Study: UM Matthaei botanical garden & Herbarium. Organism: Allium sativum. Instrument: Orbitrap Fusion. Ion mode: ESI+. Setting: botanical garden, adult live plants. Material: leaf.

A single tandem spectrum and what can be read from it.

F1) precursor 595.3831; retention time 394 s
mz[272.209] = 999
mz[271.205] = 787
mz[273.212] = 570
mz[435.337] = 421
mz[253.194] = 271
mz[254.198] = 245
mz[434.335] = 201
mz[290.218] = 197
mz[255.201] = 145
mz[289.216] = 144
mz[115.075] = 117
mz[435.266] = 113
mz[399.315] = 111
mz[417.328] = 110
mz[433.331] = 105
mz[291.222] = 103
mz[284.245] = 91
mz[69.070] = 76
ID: Ion formula C33H55O9+; adduct and structure open. A better scan would help confirm this. Much of the strong signal is not assigned to this ion.
